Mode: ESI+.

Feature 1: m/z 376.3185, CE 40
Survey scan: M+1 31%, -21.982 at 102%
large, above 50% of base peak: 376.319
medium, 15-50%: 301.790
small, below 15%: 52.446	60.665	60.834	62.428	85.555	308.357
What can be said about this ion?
The ion is C22H43NNaO2+. Another ion of the same compound would help confirm this. tR 2.6 min.

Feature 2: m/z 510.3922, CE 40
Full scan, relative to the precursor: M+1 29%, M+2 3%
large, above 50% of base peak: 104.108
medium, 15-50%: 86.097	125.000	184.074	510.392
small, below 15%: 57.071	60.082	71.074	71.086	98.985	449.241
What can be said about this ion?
Likely formula C26H56NO6P ([M+H]+, ion C26H57NO6P+). tR 2.7 min.
Peak assignments: 60.082: C3H10N+; 86.097: C5H12N+; 104.108: C5H14NO+; 125.000: C2H6O4P+; 184.074: C5H15NO4P+; 510.392: C26H57NO6P+ (precursor)

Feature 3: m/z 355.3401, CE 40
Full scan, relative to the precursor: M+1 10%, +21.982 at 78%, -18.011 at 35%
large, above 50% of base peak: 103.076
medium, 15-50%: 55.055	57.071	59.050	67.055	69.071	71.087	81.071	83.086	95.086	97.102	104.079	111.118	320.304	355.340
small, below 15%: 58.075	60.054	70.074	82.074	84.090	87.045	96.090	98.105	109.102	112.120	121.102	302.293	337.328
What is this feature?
The ion is C22H44NO2+. What was isolated is the M+1 isotope of that ion. tR 2.7 min.

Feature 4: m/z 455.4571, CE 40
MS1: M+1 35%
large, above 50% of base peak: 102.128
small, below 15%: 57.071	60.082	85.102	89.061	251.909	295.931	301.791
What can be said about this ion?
Formula candidates: C28H59N2O2+, score 0.86. Top candidate: [M+H]+ of C28H58N2O2. Assuming C28H59N2O2+: fragment formulas: 102.128 C6H16N+, 85.102 C6H13+, 60.082 C3H10N+. tR 2.7 min.

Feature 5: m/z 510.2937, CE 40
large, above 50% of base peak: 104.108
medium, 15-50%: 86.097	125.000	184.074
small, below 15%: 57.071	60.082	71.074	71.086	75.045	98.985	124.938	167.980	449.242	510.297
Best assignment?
Formula candidates: C27H41N3NaO5+, score 0.52. Top candidate: [M+Na]+ of C27H41N3O5. Assuming C27H41N3NaO5+: assigned ions: 104.108 C5H14NO+, 86.097 C5H12N+, 60.082 C3H10N+. The spectrum may be mixed. tR 2.7 min.

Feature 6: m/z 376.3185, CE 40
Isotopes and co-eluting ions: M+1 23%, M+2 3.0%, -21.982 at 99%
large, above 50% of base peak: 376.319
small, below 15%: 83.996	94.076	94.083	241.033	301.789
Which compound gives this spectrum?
The ion is C22H43NNaO2+. Another ion of the same compound would help confirm this. tR 2.7 min.

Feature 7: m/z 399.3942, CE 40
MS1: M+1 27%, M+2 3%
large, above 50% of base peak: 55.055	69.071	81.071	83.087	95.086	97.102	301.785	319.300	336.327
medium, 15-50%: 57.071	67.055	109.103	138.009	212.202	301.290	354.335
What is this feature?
Ion formula probably C24H51N2O2+. This scan alone may not settle the call. tR 2.7 min.
Peak assignments: 55.055: C4H7+; 57.071: C4H9+; 67.055: C5H7+; 69.071: C5H9+; 81.071: C6H9+; 83.087: C6H11+; 95.086: C7H11+; 97.102: C7H13+; 109.103: C8H13+; 212.202: C13H26NO+

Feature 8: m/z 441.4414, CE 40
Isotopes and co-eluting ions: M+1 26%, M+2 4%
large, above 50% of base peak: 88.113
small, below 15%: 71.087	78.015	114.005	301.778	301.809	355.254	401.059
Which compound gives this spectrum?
Small ions: 88.113 C5H14N+. Formula candidates: C27H57N2O2+, score 0.72. Top candidate: [M+H]+ of C27H56N2O2. tR 2.7 min.

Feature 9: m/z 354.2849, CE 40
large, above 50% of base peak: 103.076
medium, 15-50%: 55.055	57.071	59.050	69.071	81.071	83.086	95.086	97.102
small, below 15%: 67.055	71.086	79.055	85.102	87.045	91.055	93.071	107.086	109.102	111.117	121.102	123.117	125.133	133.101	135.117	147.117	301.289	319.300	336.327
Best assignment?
Likely formula C17H36O6 ([M+NH4]+, ion C17H40NO6+). This scan alone may not settle the call. The spectrum may be mixed. tR 2.7 min.
Peak assignments: 55.055: C4H7+; 57.071: C4H9+; 59.050: C3H7O+; 67.055: C5H7+; 69.071: C5H9+; 71.086: C5H11+; 81.071: C6H9+; 83.086: C6H11+; 85.102: C6H13+; 87.045: C4H7O2+; 93.071: C7H9+; 95.086: C7H11+; 97.102: C7H13+; 103.076: C5H11O2+; 107.086: C8H11+; 109.102: C8H13+; 111.117: C8H15+; 121.102: C9H13+; 123.117: C9H15+
Structure candidates for C17H36O6 [M+NH4]+, most likely first: CCCCOCCOCCOCOCCOCCOCCCC: 38%; not listed: 62%

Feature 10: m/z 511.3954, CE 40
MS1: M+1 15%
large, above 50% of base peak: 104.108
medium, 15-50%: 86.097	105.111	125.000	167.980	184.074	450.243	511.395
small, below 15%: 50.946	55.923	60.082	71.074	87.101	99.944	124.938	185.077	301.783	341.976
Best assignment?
Tentatively the lipid PC O-18:0 (C26H56NO6P, [M+H]+). What was isolated is the M+1 isotope of that ion. tR 2.7 min.

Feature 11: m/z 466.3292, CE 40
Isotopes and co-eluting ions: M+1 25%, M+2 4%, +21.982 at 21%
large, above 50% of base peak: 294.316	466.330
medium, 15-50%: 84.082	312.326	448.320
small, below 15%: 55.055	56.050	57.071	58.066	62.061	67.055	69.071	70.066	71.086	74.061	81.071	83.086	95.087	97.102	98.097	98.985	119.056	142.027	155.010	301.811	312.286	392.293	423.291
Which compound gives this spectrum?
The ion is C23H49NO6P+. tR 2.7 min.

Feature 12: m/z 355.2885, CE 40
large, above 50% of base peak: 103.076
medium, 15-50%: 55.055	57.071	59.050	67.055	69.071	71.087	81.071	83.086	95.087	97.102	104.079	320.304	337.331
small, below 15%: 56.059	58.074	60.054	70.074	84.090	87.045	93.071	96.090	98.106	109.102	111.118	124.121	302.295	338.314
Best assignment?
Likely formula C17H36O6 ([M+NH4]+, ion C17H40NO6+). What was isolated is the M+1 isotope of that ion. The spectrum may be mixed. tR 2.7 min.

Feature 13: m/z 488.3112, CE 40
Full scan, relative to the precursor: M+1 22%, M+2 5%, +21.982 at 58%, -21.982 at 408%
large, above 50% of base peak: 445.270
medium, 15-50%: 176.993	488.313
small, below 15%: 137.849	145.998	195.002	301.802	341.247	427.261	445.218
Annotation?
The ion is C23H48NNaO6P+. tR 2.7 min.

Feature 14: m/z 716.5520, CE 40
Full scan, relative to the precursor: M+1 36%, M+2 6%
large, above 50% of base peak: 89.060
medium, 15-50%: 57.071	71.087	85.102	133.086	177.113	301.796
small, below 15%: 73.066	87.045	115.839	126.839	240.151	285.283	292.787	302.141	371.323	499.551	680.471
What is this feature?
[M+NH4]+ of C36H74O12; a weak lead is CCCCCCCCCCCCCCOCCOCCOCCOCCOCCOCCOCCOCCOCCOCCOCCO or something close to it. tR 2.7 min.
Peak assignments: 57.071: C4H9+; 71.087: C5H11+; 73.066: C4H9O+; 85.102: C6H13+; 87.045: C4H7O2+; 89.060: C4H9O2+; 133.086: C6H13O3+; 177.113: C8H17O4+
Structure candidates for C36H74O12 [M+NH4]+, most likely first: CCCCCCCCCCCCCCOCCOCCOCCOCCOCCOCCOCCOCCOCCOCCOCCO: 54%; not listed: 46%

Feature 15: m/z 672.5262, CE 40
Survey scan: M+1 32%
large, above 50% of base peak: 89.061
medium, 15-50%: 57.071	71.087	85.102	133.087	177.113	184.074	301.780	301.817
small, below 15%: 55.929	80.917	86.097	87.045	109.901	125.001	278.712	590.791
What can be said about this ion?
Small ions: 133.087 C6H13O3+, 89.061 C4H9O2+, 86.097 C5H12N+, 85.102 C6H13+. tR 2.8 min.

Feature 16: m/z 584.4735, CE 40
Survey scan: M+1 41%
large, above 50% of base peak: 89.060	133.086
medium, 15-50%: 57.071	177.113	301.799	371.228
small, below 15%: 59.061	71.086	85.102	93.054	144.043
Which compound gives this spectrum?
[M+NH4]+ of C30H62O9; a weak lead is CCCCCCCCCCCCCCOCCOCCOCCOCCOCCOCCOCCOCCO or something close to it. tR 2.8 min.
Peak assignments: 57.071: C4H9+; 71.086: C5H11+; 85.102: C6H13+; 89.060: C4H9O2+; 133.086: C6H13O3+; 177.113: C8H17O4+
Structure candidates for C30H62O9 [M+NH4]+, most likely first: CCCCCCCCCCCCCCOCCOCCOCCOCCOCCOCCOCCOCCO: 69%; not listed: 31%

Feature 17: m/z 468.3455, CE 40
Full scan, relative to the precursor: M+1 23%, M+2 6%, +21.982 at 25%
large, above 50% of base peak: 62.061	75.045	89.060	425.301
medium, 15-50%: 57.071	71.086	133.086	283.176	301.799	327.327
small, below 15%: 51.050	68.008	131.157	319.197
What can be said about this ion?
Tentatively the lipid LPE O-18:0 (C23H50NO6P, [M+H]+). tR 2.8 min.
Peak assignments: 57.071: C4H9+; 62.061: C2H8NO+; 71.086: C5H11+; 75.045: C3H7O2+

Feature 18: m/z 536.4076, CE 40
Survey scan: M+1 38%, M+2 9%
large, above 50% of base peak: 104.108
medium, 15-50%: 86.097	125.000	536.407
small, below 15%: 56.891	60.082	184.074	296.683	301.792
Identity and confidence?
Probably LPC O-20:1, C28H58NO6P, as [M+H]+. tR 2.8 min.
Peak assignments: 60.082: C3H10N+; 86.097: C5H12N+; 104.108: C5H14NO+; 125.000: C2H6O4P+; 184.074: C5H15NO4P+; 536.407: C28H59NO6P+ (precursor)

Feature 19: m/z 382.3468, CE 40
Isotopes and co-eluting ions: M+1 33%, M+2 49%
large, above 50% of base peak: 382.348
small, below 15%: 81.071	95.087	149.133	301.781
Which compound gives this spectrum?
Ion formula probably C27H44N+. tR 2.8 min.
Peak assignments: 81.071: C6H9+; 95.087: C7H11+; 149.133: C11H17+; 382.348: C27H44N+ (precursor)
Structure candidates for C27H43N [M+H]+, most likely first: C=C1CCC2C3CCC4CC(=CCC5CCN(C)C5)CCC4(C)C3CCC12C: 12%; CC(C)CCCC(C)C1CCC2C3C(C#N)=C4CCCCC4(C)C3CCC12C: 5%; not listed: 83%

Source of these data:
Organism or sample type: Homo sapiens; Rickettsia parkeri
MS platform: Thermo Q Exactive HF hybrid Orbitrap
Sample: strain: A549; treatment: Rickettsia parkeri infection; time: 4 days; material: A549 cells
Study: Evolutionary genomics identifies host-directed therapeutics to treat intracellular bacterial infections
